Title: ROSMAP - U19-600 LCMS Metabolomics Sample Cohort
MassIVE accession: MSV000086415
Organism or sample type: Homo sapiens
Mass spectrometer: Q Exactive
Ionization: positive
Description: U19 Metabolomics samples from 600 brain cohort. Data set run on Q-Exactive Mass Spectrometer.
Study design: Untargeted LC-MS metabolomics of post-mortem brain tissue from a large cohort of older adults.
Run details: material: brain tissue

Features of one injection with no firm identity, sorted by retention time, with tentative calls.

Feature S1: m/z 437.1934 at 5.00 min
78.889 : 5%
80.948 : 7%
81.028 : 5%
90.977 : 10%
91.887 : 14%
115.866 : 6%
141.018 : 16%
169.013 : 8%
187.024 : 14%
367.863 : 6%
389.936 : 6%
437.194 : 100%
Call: Composition C24H30NaO6+; not identified further. This scan alone may not settle the call.

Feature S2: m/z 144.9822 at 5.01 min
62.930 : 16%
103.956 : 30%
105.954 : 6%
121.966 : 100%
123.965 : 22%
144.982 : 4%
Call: Likely inorganic or metal-containing ion. (p = 0.80)

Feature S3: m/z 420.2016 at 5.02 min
80.949 : 7%
90.977 : 7%
91.887 : 7%
94.045 : 5%
105.034 : 7% <C7H5O+ benzoyl>
111.043 : 4%
123.008 : 17%
130.967 : 5%
141.018 : 45% <C6H5O4+>
148.977 : 5%
149.060 : 100% <C9H9O2+ (piece *CCOC(=O)c1ccccc1)>
150.063 : 11%
159.029 : 21% <C6H7O5+>
159.951 : 5%
169.013 : 30% <C7H5O5+>
187.024 : 47% <C7H7O6+>
188.028 : 9%
189.008 : 4%
215.019 : 14% <C8H7O7+>
216.023 : 6%
243.086 : 5% <C11H15O6+>
259.123 : 5%
274.047 : 4%
320.068 : 4%
337.105 : 12%
378.756 : 5%
Call: Likely 2-[2-[2-(2-benzoyloxyethoxy)ethoxy]ethoxy]ethyl benzoate, O=C(OCCOCCOCCOCCOC(=O)c1ccccc1)c1ccccc1 (C22H26O7, [M+NH4]+). Likely class: Benzene and substituted derivatives. (p = 0.71).
Ranked candidates for C22H26O7 [M+NH4]+: 2-[2-[2-(2-benzoyloxyethoxy)ethoxy]ethoxy]ethyl benzoate, O=C(OCCOCCOCCOCCOC(=O)c1ccccc1)c1ccccc1 71%; something else 29%

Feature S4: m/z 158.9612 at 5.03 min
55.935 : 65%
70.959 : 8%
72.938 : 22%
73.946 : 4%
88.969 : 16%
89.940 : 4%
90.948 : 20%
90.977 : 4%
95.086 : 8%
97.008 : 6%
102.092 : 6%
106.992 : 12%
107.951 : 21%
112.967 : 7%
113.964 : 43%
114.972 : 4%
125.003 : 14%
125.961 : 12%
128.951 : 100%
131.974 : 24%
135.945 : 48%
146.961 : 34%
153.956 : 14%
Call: Likely inorganic or metal-containing ion. (p = 0.80)

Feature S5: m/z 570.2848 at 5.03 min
55.055 : 6% <C4H7+>
57.034 : 8% <C3H5O+>
67.055 : 38% <C5H7+>
69.071 : 9% <C5H9+>
79.055 : 37% <C6H7+>
81.071 : 30% <C6H9+>
88.040 : 13% <C3H6NO2+>
91.055 : 34% <C7H7+>
93.070 : 40% <C7H9+>
95.086 : 22% <C7H11+>
98.985 : 6% <H4O4P+>
105.070 : 25% <C8H9+>
106.050 : 4% <C3H8NO3+>
107.086 : 14% <C8H11+>
109.102 : 7% <C8H13+>
117.070 : 11% <C9H9+>
119.086 : 21% <C9H11+>
121.101 : 10% <C9H13+>
124.938 : 8%
129.055 : 4% <C6H9O3+>
129.070 : 7% <C10H9+>
131.086 : 17% <C10H11+>
133.101 : 12% <C10H13+>
143.086 : 10% <C11H11+>
145.101 : 10% <C11H13+>
147.117 : 5% <C11H15+>
159.117 : 8% <C12H15+>
167.980 : 14%
171.117 : 5% <C13H15+>
173.021 : 5% <C3H10O6P+>
184.074 : 6% <C5H15NO4P+>
385.274 : 100% <C25H37O3+>
386.277 : 34%
Call: Probably LPS 22:6, C28H44NO9P, as [M+H]+. (p = 0.88)

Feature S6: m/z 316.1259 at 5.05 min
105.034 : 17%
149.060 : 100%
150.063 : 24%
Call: Best ion formula, uncertain: C18H19O5+. What was isolated is the M+1 isotope of that ion. (p = 0.85)

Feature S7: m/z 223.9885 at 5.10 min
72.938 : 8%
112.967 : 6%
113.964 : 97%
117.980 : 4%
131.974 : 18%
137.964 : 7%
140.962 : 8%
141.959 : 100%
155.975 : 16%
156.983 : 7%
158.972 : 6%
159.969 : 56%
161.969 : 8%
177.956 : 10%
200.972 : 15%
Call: Likely inorganic or metal-containing ion. (p = 0.80)

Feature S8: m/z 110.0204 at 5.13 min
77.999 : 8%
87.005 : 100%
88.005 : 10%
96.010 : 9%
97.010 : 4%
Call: Likely magnesium adduct ion: MgC2H4N3O+. This scan alone may not settle the call. (p = 0.89)

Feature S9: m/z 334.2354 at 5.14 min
56.899 : 2%
57.071 : 5% <C4H9+>
61.027 : 2%
67.055 : 3% <C5H7+>
69.014 : 2%
69.071 : 2% <C5H9+>
69.899 : 2%
73.047 : 2%
80.948 : 9%
81.070 : 6% <C6H9+>
82.882 : 2%
83.086 : 7% <C6H11+>
90.977 : 6%
95.086 : 7% <C7H11+>
97.102 : 5% <C7H13+>
103.967 : 2%
109.047 : 2%
109.102 : 5% <C8H13+>
111.117 : 3% <C8H15+>
121.102 : 2% <C9H13+>
133.003 : 2%
136.098 : 2% <C5H14NO3+>
149.023 : 3%
149.059 : 7% <C9H9O2+>
150.063 : 10%
263.237 : 5% <C18H31O+>
299.257 : 3%
302.836 : 2%
334.235 : 100% <precursor>
Call: Composition C18H33NNaO3+; not identified further. Another ion of the same compound would help confirm this. (p = 0.97)

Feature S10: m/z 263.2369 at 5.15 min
55.055 : 8% <C4H7+>
57.071 : 13% <C4H9+>
67.055 : 33% <C5H7+>
69.070 : 8% <C5H9+>
71.086 : 12% <C5H11+>
79.055 : 5% <C6H7+>
80.948 : 12%
81.070 : 60% <C6H9+>
82.946 : 5%
83.086 : 8% <C6H11+>
85.102 : 7% <C6H13+>
91.055 : 10% <C7H7+>
93.070 : 16% <C7H9+>
95.086 : 54% <C7H11+>
97.102 : 10% <C7H13+>
99.081 : 7% <C6H11O+>
105.070 : 7% <C8H9+>
107.086 : 12% <C8H11+>
109.102 : 40% <C8H13+>
119.086 : 7% <C9H11+>
121.101 : 15% <C9H13+>
123.117 : 18% <C9H15+>
128.954 : 6%
133.101 : 8% <C10H13+>
135.117 : 8% <C10H15+>
137.133 : 14% <C10H17+>
147.117 : 14% <C11H15+>
149.133 : 9% <C11H17+>
151.148 : 6% <C11H19+>
156.999 : 6%
161.132 : 13% <C12H17+>
163.148 : 10% <C12H19+>
228.025 : 6%
245.227 : 30% <C18H29+>
246.229 : 9%
263.237 : 100% <precursor>
Call: Composition C18H31O+; not identified further. Likely class: Fatty Acyls. (p = 1.00)

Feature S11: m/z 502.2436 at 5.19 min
57.034 : 6% <C3H5O+>
67.055 : 13% <C5H7+>
69.071 : 5% <C5H9+>
79.055 : 8% <C6H7+>
81.071 : 22% <C6H9+>
90.977 : 7%
91.055 : 7% <C7H7+>
93.070 : 11% <C7H9+>
95.086 : 12% <C7H11+>
105.034 : 25% <C7H5O+>
105.070 : 7% <C8H9+>
107.086 : 7% <C8H11+>
109.102 : 9% <C8H13+>
121.101 : 9% <C9H13+>
145.051 : 5% <C6H9O4+>
149.060 : 36% <C9H9O2+>
150.081 : 4%
226.123 : 4% <C15H16NO+>
229.053 : 5%
258.737 : 5%
270.730 : 5%
319.154 : 18% <C18H23O5+>
363.289 : 100%
464.791 : 5%
Call: Best ion formula, uncertain: C27H36NO8+. (p = 0.51)

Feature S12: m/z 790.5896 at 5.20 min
57.034 : 6% <C3H5O+>
59.050 : 100% <C3H7O+>
91.887 : 5%
100.988 : 4%
113.079 : 4%
115.076 : 8% <C6H11O2+>
117.091 : 23% <C6H13O2+>
168.109 : 5%
175.133 : 11% <C9H19O3+>
199.009 : 5% <C4H7O9+>
199.220 : 4%
203.904 : 6%
207.990 : 4%
219.903 : 5%
223.824 : 5%
372.445 : 5%
390.920 : 5%
482.921 : 5%
670.054 : 6%
Call: Best ion formula, uncertain: C39H84NO14+. The call may need more than this one scan. (p = 0.56).
Ranked candidates for C39H80O14 [M+NH4]+: CC(O)COC(C)COC(C)COC(C)COC(C)COC(C)COC(C)COC(C)COC(C)COC(C)COC(C)COC(C)COC(C)CO 39%; something else 61%

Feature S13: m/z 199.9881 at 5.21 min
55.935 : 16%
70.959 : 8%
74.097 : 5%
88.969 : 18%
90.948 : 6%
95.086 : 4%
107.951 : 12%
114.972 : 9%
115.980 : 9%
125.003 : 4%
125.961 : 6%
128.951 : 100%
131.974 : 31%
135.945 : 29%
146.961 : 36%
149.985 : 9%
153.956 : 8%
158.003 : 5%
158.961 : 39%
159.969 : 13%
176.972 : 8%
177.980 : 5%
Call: Likely inorganic or metal-containing ion. (p = 0.80)

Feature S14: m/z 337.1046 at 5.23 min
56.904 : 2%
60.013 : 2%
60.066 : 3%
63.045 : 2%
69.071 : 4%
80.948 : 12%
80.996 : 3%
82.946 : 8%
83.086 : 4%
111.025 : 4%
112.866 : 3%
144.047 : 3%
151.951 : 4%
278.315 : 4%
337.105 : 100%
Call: Best ion formula, uncertain: C18H18NaO5+. This scan alone may not settle the call.

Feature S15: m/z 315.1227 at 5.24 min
105.034 : 14% <C7H5O+ benzoyl>
149.060 : 100% <C9H9O2+ (piece *CCOC(=O)c1ccccc1)>
150.063 : 11%
187.112 : 10% <C13H15O+>
Call: Likely Diethylene glycol dibenzoate, O=C(OCCOCCOC(=O)c1ccccc1)c1ccccc1 (C18H18O5, [M+H]+). (p = 0.82).
Ranked candidates for C18H18O5 [M+H]+: Diethylene glycol dibenzoate, O=C(OCCOCCOC(=O)c1ccccc1)c1ccccc1 82%; something else 18%

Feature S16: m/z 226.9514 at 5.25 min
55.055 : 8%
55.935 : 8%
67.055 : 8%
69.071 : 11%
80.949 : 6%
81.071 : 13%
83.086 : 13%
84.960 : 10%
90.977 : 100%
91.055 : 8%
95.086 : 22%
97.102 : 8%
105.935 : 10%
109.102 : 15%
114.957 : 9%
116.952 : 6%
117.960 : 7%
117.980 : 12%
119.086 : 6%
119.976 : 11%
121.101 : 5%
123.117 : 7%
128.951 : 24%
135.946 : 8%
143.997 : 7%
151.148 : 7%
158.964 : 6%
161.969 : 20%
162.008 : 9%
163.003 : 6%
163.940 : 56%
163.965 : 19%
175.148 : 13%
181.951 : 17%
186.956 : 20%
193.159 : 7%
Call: Likely salt cluster ion: C3HO4F3Na3+. This scan alone may not settle the call. (p = 0.91)
